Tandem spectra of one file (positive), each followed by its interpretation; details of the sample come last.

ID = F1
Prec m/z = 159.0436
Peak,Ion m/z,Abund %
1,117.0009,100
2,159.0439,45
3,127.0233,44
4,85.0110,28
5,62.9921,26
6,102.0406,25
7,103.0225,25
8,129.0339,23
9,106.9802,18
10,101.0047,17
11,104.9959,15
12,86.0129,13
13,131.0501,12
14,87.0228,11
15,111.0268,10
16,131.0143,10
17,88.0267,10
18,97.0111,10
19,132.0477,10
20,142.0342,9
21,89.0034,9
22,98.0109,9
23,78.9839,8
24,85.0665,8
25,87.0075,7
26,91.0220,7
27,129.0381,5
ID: Mass differences fit CH2O to 129.0339. No formula scored well. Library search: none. It comes off at 15.8 min. Collision energy 15.

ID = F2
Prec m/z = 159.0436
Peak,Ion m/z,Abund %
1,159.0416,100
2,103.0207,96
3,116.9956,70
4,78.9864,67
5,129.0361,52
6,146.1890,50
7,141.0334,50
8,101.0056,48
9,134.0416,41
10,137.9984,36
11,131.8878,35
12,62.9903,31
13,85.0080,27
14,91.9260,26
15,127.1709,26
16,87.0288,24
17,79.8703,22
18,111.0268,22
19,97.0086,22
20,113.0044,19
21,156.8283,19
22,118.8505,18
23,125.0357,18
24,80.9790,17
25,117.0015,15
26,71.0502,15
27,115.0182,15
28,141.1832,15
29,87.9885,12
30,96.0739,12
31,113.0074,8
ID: Mass differences fit H2O to 141.0334, C3H6 to 116.9956. No formula scored well. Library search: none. It comes off at 15.8 min. Collision energy 15.

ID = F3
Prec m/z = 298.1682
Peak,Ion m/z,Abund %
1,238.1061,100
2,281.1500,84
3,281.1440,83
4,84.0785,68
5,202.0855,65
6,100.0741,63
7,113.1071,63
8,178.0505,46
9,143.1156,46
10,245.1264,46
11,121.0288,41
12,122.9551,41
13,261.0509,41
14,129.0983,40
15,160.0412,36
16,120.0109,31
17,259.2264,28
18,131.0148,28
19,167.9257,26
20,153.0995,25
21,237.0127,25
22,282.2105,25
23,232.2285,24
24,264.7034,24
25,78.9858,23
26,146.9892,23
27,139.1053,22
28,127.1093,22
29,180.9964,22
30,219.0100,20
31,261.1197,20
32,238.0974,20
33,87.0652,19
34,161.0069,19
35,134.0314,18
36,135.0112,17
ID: No formula scored well. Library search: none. It comes off at 15.8 min. Collision energy 15.

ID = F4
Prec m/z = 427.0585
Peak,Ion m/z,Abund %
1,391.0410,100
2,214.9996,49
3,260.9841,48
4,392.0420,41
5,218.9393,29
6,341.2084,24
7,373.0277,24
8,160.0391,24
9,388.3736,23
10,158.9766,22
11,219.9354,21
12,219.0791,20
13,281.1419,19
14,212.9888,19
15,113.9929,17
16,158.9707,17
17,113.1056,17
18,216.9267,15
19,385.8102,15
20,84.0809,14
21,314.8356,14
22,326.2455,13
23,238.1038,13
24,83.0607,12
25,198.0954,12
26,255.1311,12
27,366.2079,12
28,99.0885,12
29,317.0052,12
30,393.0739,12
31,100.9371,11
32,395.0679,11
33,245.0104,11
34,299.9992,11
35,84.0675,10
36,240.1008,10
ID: Mass differences fit 3 H2O to 373.0277. No formula scored well. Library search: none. It comes off at 15.8 min. Collision energy 15.

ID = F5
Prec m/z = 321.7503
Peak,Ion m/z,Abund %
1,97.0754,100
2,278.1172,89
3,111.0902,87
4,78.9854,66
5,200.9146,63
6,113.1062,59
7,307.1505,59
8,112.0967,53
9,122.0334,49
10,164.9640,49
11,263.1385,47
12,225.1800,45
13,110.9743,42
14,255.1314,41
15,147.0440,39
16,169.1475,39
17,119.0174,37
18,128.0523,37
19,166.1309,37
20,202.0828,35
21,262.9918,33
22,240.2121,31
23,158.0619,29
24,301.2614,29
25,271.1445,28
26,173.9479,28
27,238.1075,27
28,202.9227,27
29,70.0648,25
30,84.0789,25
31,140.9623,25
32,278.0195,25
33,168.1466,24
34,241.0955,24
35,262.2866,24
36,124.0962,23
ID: No formula scored well. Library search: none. The spectrum may be mixed. It comes off at 15.8 min. Collision energy 15.

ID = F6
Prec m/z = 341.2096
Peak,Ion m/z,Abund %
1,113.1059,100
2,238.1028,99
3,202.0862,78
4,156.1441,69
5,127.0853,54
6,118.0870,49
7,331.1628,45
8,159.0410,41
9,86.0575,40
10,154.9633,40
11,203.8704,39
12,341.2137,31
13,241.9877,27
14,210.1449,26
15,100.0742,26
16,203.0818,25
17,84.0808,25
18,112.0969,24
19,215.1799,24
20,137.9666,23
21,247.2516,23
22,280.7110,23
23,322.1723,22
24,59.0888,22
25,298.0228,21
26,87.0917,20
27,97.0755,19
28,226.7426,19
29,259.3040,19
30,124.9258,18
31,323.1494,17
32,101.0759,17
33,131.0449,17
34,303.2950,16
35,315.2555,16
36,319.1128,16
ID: No formula scored well. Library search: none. It comes off at 15.8 min. Collision energy 15.

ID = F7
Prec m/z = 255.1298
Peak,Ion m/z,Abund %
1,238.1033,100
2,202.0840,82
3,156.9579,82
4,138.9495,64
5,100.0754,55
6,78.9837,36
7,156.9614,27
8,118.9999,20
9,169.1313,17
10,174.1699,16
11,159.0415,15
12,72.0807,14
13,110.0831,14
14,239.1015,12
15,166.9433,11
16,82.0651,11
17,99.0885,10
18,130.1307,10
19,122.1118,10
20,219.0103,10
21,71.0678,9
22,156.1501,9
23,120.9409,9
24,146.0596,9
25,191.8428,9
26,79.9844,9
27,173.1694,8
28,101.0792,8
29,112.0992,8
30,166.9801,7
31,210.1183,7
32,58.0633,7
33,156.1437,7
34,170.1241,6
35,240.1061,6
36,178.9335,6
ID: Mass differences fit NH3 to 238.1033, C3H2O3 to 169.1313. No formula scored well. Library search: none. It comes off at 16.0 min. Collision energy 15.

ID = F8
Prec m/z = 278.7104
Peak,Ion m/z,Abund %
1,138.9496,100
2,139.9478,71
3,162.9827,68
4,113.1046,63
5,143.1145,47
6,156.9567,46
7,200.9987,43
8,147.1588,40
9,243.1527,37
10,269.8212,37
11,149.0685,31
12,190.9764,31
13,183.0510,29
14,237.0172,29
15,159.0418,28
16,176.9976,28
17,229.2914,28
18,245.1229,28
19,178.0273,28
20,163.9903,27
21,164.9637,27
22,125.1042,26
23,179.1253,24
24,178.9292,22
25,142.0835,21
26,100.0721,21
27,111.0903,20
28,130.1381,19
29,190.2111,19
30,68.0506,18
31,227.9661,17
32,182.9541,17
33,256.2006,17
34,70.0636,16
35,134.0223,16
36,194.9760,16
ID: No formula scored well. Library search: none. It comes off at 15.9 min. Collision energy 15.

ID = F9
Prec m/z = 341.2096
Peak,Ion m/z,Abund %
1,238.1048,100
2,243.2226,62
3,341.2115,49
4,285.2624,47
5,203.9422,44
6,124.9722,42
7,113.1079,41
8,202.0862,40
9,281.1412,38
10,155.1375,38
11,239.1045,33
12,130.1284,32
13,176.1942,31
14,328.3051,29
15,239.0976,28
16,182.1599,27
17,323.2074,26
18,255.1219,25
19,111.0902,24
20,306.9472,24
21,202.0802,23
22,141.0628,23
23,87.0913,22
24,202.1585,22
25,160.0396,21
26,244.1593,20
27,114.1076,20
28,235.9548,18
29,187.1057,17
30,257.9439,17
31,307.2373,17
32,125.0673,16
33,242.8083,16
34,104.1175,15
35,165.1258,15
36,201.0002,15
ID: No formula scored well. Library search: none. It comes off at 15.8 min. Collision energy 15.

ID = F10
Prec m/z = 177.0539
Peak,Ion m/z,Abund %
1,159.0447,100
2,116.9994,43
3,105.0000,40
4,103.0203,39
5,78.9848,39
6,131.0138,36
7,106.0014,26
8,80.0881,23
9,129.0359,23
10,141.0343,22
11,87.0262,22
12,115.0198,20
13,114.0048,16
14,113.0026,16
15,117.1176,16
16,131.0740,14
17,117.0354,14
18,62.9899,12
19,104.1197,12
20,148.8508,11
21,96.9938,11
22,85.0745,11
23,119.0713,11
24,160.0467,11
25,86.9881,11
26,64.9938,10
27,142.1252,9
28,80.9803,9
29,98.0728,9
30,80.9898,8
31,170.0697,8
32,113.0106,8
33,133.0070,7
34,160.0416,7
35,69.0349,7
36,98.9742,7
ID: No formula scored well. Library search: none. It comes off at 15.9 min. Collision energy 15.

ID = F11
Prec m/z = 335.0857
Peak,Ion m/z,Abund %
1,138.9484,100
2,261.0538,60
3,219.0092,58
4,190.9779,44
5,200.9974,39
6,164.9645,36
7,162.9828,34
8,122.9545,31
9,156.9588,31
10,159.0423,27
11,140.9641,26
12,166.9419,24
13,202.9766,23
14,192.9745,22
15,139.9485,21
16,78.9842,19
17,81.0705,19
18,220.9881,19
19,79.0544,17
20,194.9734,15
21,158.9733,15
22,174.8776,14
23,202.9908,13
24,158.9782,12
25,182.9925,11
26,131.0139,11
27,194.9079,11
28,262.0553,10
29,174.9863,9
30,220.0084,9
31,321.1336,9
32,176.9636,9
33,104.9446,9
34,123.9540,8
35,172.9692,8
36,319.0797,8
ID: No formula scored well. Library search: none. It comes off at 15.8 min. Collision energy 15.

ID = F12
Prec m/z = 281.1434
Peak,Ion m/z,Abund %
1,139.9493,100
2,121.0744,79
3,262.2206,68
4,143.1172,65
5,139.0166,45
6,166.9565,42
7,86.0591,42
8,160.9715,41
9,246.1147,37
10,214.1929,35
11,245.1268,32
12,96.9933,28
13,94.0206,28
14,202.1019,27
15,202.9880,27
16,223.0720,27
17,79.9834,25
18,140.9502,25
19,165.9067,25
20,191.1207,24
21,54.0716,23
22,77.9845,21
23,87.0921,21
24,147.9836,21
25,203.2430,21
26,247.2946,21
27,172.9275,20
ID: No formula scored well. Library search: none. It comes off at 15.9 min. Collision energy 15.

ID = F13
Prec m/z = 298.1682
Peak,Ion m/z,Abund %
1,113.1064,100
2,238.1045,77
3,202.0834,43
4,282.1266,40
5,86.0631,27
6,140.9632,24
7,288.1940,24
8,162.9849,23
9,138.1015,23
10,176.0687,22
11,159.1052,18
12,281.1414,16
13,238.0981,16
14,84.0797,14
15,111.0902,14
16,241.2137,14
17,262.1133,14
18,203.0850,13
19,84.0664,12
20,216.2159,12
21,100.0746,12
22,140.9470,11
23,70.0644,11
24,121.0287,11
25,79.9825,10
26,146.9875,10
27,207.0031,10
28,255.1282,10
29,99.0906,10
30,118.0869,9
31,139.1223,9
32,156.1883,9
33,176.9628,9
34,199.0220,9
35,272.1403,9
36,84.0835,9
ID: Mass differences fit NH3 to 281.1414. No formula scored well. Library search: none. It comes off at 15.8 min. Collision energy 15.

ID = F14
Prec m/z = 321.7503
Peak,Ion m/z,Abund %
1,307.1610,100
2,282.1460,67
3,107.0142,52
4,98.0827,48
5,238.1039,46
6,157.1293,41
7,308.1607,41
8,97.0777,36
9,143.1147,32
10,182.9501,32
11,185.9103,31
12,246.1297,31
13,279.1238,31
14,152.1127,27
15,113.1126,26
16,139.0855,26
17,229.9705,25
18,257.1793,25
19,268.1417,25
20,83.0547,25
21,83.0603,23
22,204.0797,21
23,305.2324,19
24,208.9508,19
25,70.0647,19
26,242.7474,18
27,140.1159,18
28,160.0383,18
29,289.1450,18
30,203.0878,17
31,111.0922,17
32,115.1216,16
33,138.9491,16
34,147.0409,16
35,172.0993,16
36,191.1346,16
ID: No formula scored well. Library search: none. The spectrum may be mixed. It comes off at 15.8 min. Collision energy 15.

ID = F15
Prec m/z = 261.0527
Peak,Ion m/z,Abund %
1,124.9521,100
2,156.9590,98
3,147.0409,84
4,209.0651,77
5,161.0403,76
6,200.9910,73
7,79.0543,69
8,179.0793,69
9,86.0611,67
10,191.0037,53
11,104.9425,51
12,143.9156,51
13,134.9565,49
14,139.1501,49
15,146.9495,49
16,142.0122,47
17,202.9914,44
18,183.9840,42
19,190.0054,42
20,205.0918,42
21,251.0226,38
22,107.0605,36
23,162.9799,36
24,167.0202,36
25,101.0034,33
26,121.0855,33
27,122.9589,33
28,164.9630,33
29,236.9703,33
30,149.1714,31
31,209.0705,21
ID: No formula scored well. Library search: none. It comes off at 16.0 min. Collision energy 15.

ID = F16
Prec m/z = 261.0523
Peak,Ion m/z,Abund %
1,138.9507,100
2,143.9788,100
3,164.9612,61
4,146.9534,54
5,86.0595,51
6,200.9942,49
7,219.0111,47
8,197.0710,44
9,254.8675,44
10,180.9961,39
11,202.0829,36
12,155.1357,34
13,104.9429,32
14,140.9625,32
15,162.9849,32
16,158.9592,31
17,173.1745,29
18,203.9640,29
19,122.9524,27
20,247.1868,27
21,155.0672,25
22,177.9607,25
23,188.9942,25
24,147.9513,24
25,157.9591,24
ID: No formula scored well. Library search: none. It comes off at 15.8 min. Collision energy 15.

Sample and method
Instrument: Waters SYNAPT G2-S
